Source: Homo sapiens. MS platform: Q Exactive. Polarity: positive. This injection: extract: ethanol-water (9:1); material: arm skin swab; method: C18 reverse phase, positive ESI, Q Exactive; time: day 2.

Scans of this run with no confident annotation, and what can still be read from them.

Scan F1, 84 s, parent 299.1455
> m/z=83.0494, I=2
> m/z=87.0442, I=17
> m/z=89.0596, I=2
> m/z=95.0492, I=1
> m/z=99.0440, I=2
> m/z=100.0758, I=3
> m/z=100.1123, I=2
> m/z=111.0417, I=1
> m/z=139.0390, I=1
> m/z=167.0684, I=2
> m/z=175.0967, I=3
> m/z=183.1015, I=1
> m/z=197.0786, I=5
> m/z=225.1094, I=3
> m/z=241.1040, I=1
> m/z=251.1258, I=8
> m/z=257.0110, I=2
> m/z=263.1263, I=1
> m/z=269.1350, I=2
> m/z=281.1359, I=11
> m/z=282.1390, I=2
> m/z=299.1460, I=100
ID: Ion formula probably C13H24NaO6+. This scan alone may not settle the call.
Fragment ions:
- 83.0494 C5H7O+
- 87.0442 C4H7O2+
- 89.0596 C4H9O2+
- 95.0492 C6H7O+
- 99.0440 C5H7O2+
- 111.0417 C4H8NaO2+
- 139.0390 C7H7O3+
- 167.0684 C7H12NaO3+
- 175.0967 C8H15O4+
- 183.1015 C10H15O3+
- 197.0786 C8H14NaO4+
- 225.1094 C10H18NaO4+ (C3H6O2 lost)
- 241.1040 C10H18NaO5+ (C3H6O lost)
- 251.1258 C12H20NaO4+ (CH4O2 lost)
- 281.1359 C13H22NaO5+ (H2O lost)
- 299.1460 C13H24NaO6+ precursor

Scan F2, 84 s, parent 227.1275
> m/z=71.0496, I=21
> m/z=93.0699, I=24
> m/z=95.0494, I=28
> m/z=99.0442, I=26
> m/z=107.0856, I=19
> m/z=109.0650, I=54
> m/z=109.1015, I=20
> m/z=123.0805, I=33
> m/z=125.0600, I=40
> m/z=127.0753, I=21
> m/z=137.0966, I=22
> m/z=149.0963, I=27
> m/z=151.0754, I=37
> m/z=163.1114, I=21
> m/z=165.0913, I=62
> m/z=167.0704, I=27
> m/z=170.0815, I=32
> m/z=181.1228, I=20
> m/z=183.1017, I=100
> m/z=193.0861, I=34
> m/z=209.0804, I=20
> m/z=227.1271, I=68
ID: Composition C12H19O4+; not identified further. This scan alone may not settle the call.
Fragment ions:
- 71.0496 C4H7O+
- 93.0699 C7H9+
- 95.0494 C6H7O+
- 99.0442 C5H7O2+
- 107.0856 C8H11+
- 109.0650 C7H9O+
- 109.1015 C8H13+
- 123.0805 C8H11O+
- 125.0600 C7H9O2+
- 127.0753 C7H11O2+
- 137.0966 C9H13O+ (C3H6O3 lost)
- 149.0963 C10H13O+ (C2H6O3 lost)
- 151.0754 C9H11O2+ (C3H8O2 lost)
- 163.1114 C11H15O+ (CH2O2 + H2O lost)
- 165.0913 C10H13O2+ (C2H6O2 lost)
- 167.0704 C9H11O3+ (C3H8O lost)
- 181.1228 C11H17O2+ (CH2O2 lost)
- 183.1017 C10H15O3+ (C2H4O lost)
- 193.0861 C11H13O3+ (CH6O lost)
- 227.1271 C12H19O4+ precursor

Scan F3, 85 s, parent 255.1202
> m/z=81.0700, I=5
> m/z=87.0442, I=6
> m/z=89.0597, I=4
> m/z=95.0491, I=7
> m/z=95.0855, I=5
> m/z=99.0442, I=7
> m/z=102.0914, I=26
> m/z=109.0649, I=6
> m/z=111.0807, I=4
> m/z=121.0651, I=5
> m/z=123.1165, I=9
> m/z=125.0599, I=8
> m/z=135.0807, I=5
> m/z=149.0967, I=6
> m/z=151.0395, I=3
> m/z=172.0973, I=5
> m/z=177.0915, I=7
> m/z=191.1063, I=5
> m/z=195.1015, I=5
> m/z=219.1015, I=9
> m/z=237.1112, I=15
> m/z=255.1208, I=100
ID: C11H20NaO5+; most likely C11H20O5 as [M+Na]+. No structure assigned. This scan alone may not settle the call.
Fragment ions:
- 81.0700 C6H9+
- 87.0442 C4H7O2+
- 89.0597 C4H9O2+
- 95.0491 C6H7O+
- 95.0855 C7H11+
- 99.0442 C5H7O2+
- 109.0649 C7H9O+
- 111.0807 C7H11O+
- 121.0651 C8H9O+
- 123.1165 C9H15+
- 125.0599 C7H9O2+
- 135.0807 C9H11O+
- 149.0967 C10H13O+
- 177.0915 C11H13O2+ (H7NaO3 lost)
- 195.1015 C11H15O3+ (H5NaO2 lost)
- 237.1112 C11H18NaO4+ (H2O lost)
- 255.1208 C11H20NaO5+ precursor

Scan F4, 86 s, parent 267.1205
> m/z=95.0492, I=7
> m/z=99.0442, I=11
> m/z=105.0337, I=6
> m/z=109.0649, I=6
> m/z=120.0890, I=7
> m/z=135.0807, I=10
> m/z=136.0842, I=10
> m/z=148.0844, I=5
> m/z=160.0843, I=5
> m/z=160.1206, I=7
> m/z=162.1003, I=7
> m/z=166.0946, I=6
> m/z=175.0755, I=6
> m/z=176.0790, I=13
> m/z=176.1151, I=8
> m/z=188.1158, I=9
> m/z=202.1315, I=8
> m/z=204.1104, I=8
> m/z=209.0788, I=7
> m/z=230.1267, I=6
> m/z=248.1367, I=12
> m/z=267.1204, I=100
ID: Composition C12H20NaO5+; not identified further. This scan alone may not settle the call.

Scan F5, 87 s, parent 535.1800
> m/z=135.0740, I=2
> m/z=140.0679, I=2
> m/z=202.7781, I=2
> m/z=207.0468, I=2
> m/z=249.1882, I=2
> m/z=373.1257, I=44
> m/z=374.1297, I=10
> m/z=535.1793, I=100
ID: Composition C24H32NaO12+; not identified further. This scan alone may not settle the call.
Fragment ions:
- 373.1257 C18H22NaO7+
- 535.1793 C24H32NaO12+ precursor

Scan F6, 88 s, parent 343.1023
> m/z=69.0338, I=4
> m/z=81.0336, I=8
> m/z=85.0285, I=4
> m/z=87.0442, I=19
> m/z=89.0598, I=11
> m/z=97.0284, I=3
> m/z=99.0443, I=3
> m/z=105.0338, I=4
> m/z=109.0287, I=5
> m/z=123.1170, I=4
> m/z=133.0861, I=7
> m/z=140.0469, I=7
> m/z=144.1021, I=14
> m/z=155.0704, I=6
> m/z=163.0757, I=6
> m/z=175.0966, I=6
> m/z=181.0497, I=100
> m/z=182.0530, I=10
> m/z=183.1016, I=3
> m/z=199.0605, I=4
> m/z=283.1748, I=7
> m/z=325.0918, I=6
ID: [M+H-H2O]+ of C15H20O10; a weak lead is COc1cc(C(=O)OCC2OC(O)C(O)C(O)C2O)cc(OC)c1O or something close to it.
Fragment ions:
- 81.0336 C5H5O+
- 85.0285 C4H5O2+
- 87.0442 C4H7O2+
- 89.0598 C4H9O2+
- 109.0287 C6H5O2+
- 133.0861 C6H13O3+
- 155.0704 C8H11O3+
- 163.0757 C10H11O2+
- 175.0966 C8H15O4+
- 181.0497 C9H9O4+
- 325.0918 C15H17O8+ (H2O lost)
Ranked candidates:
- 54% COc1cc(C(=O)OCC2OC(O)C(O)C(O)C2O)cc(OC)c1O as [M+H-H2O]+
- 9% Benzoic acid + 1O, 2MeO, O-Hex, COc1cc(C(=O)OC2OC(CO)C(O)C(O)C2O)cc(OC)c1O as [M+H-H2O]+
- 3% COc1cc2cc(OC)c1OC1OC(COC2=O)C(O)C(O)C1O as [M+H]+
- 34% other

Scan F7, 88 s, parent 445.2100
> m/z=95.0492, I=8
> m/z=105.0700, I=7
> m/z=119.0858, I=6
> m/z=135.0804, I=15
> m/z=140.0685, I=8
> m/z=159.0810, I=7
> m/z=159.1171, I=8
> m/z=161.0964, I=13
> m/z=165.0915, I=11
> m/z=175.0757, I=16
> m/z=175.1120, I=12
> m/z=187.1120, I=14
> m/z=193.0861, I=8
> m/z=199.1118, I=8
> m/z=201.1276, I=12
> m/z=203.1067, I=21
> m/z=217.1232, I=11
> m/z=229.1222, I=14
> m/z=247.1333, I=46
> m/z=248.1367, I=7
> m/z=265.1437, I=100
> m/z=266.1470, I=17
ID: [M+H]+ of C21H32O10; a weak lead is dihydrophaseic acid 4-O-glucoside, CC(C=CC1(O)C2(C)COC1(C)CC(OC1OC(CO)C(O)C(O)C1O)C2)=CC(=O)O or something close to it. Class: Prenol lipids.
Fragment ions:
- 95.0492 C6H7O+
- 105.0700 C8H9+
- 119.0858 C9H11+
- 135.0804 C9H11O+
- 159.0810 C11H11O+
- 159.1171 C12H15+
- 161.0964 C11H13O+
- 165.0915 C10H13O2+
- 175.0757 C11H11O2+
- 175.1120 C12H15O+
- 187.1120 C13H15O+
- 193.0861 C11H13O3+
- 199.1118 C14H15O+
- 201.1276 C14H17O+
- 203.1067 C13H15O2+
- 217.1232 C14H17O2+
- 229.1222 C15H17O2+
- 247.1333 C15H19O3+
- 265.1437 C15H21O4+
Ranked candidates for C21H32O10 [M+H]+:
- 66% dihydrophaseic acid 4-O-glucoside, CC(C=CC1(O)C2(C)COC1(C)CC(OC1OC(CO)C(O)C(O)C1O)C2)=CC(=O)O
- 9% CC1C2(OC3OC(CO)C(O)C(O)C3O)CC34CC(=O)OC3(CC(O)C4C)C1(C)CO2
- 25% other

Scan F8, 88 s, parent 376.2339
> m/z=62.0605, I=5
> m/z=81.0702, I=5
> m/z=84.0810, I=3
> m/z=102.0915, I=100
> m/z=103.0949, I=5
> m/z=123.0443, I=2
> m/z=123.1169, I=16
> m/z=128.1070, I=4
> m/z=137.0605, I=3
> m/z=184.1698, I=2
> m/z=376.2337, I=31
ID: Formula candidates: C18H34NO7+ (93% of fragment height). Under C18H34NO7+: fragment formulas: 123.1169 C9H15+, 81.0702 C6H9+.

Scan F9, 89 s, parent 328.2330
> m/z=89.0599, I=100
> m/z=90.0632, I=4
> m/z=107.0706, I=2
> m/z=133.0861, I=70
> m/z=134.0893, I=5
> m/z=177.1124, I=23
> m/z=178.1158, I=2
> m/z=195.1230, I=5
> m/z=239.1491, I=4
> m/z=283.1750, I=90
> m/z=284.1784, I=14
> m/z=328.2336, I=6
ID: [M+NH4]+ of C14H30O7; best candidate, uncertain: CCOCCOCCOCCOCCOCCOCCO. Class: Organooxygen compounds.
Fragment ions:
- 89.0599 C4H9O2+
- 133.0861 C6H13O3+
- 177.1124 C8H17O4+
- 195.1230 C8H19O5+
- 239.1491 C10H23O6+ (C4H11NO lost)
- 283.1750 C12H27O7+ (C2H7N lost)
- 328.2336 C14H34NO7+ precursor
Ranked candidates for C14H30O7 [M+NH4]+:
- 63% CCOCCOCCOCCOCCOCCOCCO
- 37% other

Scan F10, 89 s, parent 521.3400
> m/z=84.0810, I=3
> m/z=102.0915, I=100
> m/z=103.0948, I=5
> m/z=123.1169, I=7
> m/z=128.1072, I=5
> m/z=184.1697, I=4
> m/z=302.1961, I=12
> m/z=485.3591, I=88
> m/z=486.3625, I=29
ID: Fragments with one fitting formula: 128.1072 C7H14NO+, 123.1169 C9H15+, 102.0915 C5H12NO+.

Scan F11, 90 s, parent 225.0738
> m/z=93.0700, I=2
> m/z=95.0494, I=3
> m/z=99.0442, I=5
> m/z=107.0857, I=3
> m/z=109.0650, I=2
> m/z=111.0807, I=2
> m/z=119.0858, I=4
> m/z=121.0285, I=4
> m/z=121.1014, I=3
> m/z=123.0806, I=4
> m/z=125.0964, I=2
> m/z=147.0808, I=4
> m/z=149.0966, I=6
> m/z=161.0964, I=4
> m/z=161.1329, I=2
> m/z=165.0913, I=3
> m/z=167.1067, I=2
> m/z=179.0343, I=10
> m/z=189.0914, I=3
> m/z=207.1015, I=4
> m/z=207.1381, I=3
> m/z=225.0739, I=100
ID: Ion formula probably C9H14NaO5+. This scan alone may not settle the call.

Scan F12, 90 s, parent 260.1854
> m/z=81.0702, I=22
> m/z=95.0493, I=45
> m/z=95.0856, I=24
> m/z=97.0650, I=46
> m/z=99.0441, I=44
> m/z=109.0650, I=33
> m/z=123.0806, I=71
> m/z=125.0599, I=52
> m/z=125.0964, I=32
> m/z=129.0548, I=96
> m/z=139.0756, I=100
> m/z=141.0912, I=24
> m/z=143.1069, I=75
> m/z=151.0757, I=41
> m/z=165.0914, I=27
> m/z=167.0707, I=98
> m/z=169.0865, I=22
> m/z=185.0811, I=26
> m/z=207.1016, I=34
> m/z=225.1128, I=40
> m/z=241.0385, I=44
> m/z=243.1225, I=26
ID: C13H26NO4+; most likely C13H22O4 as [M+NH4]+. No structure assigned. This scan alone may not settle the call.
Fragment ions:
- 81.0702 C6H9+
- 95.0493 C6H7O+
- 95.0856 C7H11+
- 97.0650 C6H9O+
- 99.0441 C5H7O2+
- 109.0650 C7H9O+
- 123.0806 C8H11O+
- 125.0599 C7H9O2+
- 125.0964 C8H13O+
- 129.0548 C6H9O3+
- 139.0756 C8H11O2+
- 141.0912 C8H13O2+
- 143.1069 C8H15O2+
- 165.0914 C10H13O2+ (C3H13NO2 lost)

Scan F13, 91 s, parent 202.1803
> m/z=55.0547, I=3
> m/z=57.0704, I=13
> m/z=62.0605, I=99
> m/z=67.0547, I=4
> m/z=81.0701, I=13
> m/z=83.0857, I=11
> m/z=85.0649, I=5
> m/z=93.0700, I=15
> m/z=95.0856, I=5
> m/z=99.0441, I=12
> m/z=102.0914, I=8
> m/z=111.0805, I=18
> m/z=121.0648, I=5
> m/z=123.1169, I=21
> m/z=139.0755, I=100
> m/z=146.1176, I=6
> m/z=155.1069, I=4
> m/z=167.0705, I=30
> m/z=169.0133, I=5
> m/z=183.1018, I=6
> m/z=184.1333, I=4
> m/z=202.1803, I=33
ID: Ion formula probably C11H24NO2+.
Fragment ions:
- 57.0704 C4H9+
- 67.0547 C5H7+
- 81.0701 C6H9+
- 83.0857 C6H11+
- 85.0649 C5H9O+
- 93.0700 C7H9+
- 95.0856 C7H11+
- 99.0441 C5H7O2+
- 111.0805 C7H11O+ (C4H13NO lost)
- 123.1169 C9H15+ (C2H9NO2 lost)
- 202.1803 C11H24NO2+ precursor

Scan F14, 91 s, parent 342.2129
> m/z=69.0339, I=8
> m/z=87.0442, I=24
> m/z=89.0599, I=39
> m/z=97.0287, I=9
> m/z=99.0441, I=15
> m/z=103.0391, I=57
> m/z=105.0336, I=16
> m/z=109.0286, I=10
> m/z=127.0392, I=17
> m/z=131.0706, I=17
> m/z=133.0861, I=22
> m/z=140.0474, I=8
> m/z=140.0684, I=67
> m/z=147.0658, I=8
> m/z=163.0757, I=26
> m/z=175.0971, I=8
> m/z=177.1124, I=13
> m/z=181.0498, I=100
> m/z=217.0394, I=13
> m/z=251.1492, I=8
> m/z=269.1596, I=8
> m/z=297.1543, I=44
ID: Ion formula probably C14H32NO8+.
Fragment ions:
- 69.0339 C4H5O+
- 87.0442 C4H7O2+
- 89.0599 C4H9O2+
- 97.0287 C5H5O2+
- 99.0441 C5H7O2+
- 103.0391 C4H7O3+
- 105.0336 C7H5O+
- 109.0286 C6H5O2+
- 127.0392 C6H7O3+
- 131.0706 C6H11O3+
- 133.0861 C6H13O3+
- 147.0658 C6H11O4+
- 163.0757 C10H11O2+
- 175.0971 C8H15O4+
- 177.1124 C8H17O4+
- 181.0498 C9H9O4+
- 251.1492 C11H23O6+ (C3H9NO2 lost)
- 269.1596 C11H25O7+ (C3H7NO lost)
- 297.1543 C12H25O8+ (C2H7N lost)

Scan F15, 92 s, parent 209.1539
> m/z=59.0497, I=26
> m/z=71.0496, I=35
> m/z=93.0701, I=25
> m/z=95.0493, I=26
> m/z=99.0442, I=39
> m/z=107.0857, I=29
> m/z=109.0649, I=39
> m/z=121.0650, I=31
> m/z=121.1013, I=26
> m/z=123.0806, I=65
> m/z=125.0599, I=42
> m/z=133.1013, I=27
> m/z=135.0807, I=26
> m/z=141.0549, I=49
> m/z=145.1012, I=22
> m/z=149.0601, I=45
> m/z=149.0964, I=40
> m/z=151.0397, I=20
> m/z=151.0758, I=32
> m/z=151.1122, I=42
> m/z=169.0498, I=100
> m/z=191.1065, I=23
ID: C13H21O2+; most likely C13H20O2 as [M+H]+. No structure assigned.
Fragment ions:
- 59.0497 C3H7O+
- 71.0496 C4H7O+
- 93.0701 C7H9+
- 95.0493 C6H7O+
- 99.0442 C5H7O2+
- 107.0857 C8H11+
- 109.0649 C7H9O+
- 121.0650 C8H9O+ (C5H12O lost)
- 121.1013 C9H13+ (C4H8O2 lost)
- 123.0806 C8H11O+ (C5H10O lost)
- 125.0599 C7H9O2+ (C6H12 lost)
- 133.1013 C10H13+ (C3H8O2 lost)
- 135.0807 C9H11O+ (C4H10O lost)
- 145.1012 C11H13+ (C2H8O2 lost)
- 149.0964 C10H13O+ (C3H8O lost)
- 151.0758 C9H11O2+ (C4H10 lost)
- 151.1122 C10H15O+ (C3H6O lost)
